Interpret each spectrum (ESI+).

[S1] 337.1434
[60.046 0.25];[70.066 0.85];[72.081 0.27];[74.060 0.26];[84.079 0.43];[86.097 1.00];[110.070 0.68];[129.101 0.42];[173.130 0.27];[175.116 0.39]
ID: By mass alone: 86.097 C5H12N+, 74.060 C3H8NO+, 72.081 C4H10N+, 70.066 C4H8N+. It comes off at 19 s.

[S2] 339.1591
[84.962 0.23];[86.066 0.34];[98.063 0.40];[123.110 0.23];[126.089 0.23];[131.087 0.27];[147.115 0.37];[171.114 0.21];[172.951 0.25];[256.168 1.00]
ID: No confident match or formula. It comes off at 67 s.

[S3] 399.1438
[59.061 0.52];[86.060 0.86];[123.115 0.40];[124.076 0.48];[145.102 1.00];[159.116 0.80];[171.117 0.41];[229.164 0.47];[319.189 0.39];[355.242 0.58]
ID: By mass alone: 171.117 C13H15+, 159.116 C12H15+, 124.076 C7H10NO+, 86.060 C4H8NO+, 59.061 C2H7N2+. It comes off at 90 s.

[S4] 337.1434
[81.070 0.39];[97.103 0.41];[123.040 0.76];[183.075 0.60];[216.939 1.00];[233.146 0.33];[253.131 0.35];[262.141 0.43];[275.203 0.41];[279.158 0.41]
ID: By mass alone: 81.070 C6H9+. It comes off at 209 s.

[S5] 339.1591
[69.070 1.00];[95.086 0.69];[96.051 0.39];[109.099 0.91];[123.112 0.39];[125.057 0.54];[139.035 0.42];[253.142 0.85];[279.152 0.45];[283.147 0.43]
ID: By mass alone: 95.086 C7H11+, 69.070 C5H9+. It comes off at 246 s.

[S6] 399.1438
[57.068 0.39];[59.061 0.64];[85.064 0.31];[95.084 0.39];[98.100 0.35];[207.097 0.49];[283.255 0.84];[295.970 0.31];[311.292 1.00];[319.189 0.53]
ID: Not annotated. It comes off at 259 s.

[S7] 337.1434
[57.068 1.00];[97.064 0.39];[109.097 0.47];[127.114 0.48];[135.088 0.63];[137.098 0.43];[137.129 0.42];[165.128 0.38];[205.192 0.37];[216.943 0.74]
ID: Not annotated. It comes off at 311 s.

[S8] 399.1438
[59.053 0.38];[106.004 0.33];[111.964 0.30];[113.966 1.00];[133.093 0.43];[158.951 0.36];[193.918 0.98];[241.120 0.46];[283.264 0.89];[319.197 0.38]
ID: Ion formula probably C22H23O7+. Some main peaks are unassigned, so the spectrum may be mixed. It comes off at 347 s.

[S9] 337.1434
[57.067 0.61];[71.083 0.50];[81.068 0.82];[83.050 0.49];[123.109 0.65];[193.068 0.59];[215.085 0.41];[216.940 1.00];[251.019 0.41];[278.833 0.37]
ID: No confident match or formula. It comes off at 385 s.

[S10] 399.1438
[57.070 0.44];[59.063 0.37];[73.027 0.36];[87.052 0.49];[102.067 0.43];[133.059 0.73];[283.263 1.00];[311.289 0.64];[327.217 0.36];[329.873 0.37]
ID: By mass alone: 57.070 C4H9+. It comes off at 431 s.

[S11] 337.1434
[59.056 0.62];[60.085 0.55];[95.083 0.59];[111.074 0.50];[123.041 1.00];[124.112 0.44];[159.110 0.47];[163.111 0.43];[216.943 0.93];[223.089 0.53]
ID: By mass alone: 124.112 C8H14N+. It comes off at 473 s.

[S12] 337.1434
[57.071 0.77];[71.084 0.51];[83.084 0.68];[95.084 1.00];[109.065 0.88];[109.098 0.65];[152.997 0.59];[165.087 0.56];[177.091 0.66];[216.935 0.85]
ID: By mass alone: 83.084 C6H11+. It comes off at 560 s.

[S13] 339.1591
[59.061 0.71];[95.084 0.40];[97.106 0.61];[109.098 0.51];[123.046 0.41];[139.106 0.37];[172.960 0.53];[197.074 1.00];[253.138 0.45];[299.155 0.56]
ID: Ion formula probably C21H23O4+. A better scan would help confirm this. Some main peaks are unassigned, so the spectrum may be mixed. It comes off at 577 s.

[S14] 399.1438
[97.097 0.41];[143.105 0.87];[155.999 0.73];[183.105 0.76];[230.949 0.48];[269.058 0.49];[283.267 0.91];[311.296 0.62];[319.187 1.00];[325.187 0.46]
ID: Losses from the precursor: SO3 to 319.187. It comes off at 597 s.

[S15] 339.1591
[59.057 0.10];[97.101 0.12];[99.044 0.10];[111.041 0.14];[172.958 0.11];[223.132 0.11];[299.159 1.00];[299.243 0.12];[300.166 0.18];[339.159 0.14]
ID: By mass alone: 99.044 C5H7O2+, 97.101 C7H13+. It comes off at 605 s.

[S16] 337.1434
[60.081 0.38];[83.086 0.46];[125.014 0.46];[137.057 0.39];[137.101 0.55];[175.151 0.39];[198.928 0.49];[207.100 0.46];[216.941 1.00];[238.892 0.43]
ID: By mass alone: 83.086 C6H11+, 60.081 C3H10N+. It comes off at 620 s.

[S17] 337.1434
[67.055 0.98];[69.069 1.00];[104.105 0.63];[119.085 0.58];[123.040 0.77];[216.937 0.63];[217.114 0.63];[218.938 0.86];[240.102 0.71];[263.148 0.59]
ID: Ion formula probably C21H21O4+. Some main peaks are unassigned, so the spectrum may be mixed. It comes off at 712 s.

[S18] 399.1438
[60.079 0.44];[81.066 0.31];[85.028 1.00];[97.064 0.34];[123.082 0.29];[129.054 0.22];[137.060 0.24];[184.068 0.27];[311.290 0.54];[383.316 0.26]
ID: By mass alone: 85.028 C4H5O2+. It comes off at 766 s.

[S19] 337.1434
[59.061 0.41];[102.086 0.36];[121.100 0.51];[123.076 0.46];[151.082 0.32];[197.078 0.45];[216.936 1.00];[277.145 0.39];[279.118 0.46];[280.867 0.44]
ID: By mass alone: 121.100 C9H13+, 59.061 C2H7N2+. It comes off at 800 s.

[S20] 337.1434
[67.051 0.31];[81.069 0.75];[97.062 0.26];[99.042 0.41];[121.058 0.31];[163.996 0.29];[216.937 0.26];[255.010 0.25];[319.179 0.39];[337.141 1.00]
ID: Not annotated. It comes off at 881 s.

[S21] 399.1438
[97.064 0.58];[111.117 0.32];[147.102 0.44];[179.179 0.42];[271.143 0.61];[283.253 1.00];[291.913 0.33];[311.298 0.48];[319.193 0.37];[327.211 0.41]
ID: By mass alone: 147.102 C7H15O3+, 111.117 C8H15+. It comes off at 903 s.

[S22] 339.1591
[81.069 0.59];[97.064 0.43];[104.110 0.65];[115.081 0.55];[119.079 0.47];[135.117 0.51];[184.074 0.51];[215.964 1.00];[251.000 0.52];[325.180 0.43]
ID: By mass alone: 135.117 C10H15+, 81.069 C6H9+. It comes off at 915 s.

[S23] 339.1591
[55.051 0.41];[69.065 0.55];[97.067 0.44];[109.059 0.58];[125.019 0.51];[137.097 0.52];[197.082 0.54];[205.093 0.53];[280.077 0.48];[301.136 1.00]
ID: Unassigned. It comes off at 975 s.

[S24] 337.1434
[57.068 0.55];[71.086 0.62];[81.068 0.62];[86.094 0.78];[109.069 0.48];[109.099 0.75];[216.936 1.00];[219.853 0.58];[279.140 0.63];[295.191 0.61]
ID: Unassigned. It comes off at 997 s.

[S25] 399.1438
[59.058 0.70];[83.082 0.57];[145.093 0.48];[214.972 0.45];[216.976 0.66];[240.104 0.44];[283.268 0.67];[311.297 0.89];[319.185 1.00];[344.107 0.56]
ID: Losses from the precursor: SO3 to 319.185. It comes off at 1019 s.

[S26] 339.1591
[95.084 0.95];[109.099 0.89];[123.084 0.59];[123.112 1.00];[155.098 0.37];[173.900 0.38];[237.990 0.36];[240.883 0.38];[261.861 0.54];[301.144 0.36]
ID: Ion formula probably C21H23O4+. A better scan would help confirm this. Some main peaks are unassigned, so the spectrum may be mixed. It comes off at 1035 s.

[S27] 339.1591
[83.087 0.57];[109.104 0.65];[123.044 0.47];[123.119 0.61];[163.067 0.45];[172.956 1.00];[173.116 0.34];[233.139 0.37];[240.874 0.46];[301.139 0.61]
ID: Ion formula probably C21H23O4+. A better scan would help confirm this. Some main peaks are unassigned, so the spectrum may be mixed. It comes off at 1077 s.

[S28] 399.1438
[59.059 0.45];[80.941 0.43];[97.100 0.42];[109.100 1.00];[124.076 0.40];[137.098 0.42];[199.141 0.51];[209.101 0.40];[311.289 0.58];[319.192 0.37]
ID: Ion formula probably C22H23O7+. Some main peaks are unassigned, so the spectrum may be mixed. It comes off at 1103 s.

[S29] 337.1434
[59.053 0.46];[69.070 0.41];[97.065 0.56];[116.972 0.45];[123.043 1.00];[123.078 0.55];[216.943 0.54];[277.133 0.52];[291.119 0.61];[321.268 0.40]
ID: Ion formula probably C21H21O4+. Some main peaks are unassigned, so the spectrum may be mixed. It comes off at 1113 s.

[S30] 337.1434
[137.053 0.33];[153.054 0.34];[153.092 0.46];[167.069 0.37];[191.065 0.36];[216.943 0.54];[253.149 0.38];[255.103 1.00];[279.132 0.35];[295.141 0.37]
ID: No confident match or formula. It comes off at 1152 s.

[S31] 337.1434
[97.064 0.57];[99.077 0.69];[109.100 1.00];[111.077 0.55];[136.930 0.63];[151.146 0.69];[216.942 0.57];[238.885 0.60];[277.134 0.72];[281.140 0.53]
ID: Ion formula probably C21H21O4+. Some main peaks are unassigned, so the spectrum may be mixed. It comes off at 1218 s.

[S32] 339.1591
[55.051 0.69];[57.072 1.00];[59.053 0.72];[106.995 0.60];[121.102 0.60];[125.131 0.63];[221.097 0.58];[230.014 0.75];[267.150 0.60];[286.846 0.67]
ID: Ion formula probably C21H23O4+. A better scan would help confirm this. Some main peaks are unassigned, so the spectrum may be mixed. It comes off at 1246 s.

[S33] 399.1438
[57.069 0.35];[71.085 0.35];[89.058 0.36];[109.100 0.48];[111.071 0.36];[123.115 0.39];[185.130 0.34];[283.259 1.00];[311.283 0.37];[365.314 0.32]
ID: By mass alone: 109.100 C8H13+, 71.085 C5H11+. It comes off at 1272 s.

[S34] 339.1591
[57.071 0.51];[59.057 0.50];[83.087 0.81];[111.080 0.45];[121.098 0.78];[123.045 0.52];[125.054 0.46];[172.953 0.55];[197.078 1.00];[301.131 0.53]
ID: No confident match or formula. It comes off at 1344 s.

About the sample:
Organism or sample type: Homo sapiens
Mass spectrometer: 6520 Quadrupole Time-of-Flight LC/MS
Study design: In vitro metabolism of curcumin by human liver microsomes, analysed by LC-MS to detect curcumin metabolites.
Preparation in this study: Curcumin incubated with human liver microsomes in vitro; analysed by LC-QTOF MS on an Agilent 6520.
Material: human liver microsomes
Setting: in vitro incubation
Treatment: curcumin
Project: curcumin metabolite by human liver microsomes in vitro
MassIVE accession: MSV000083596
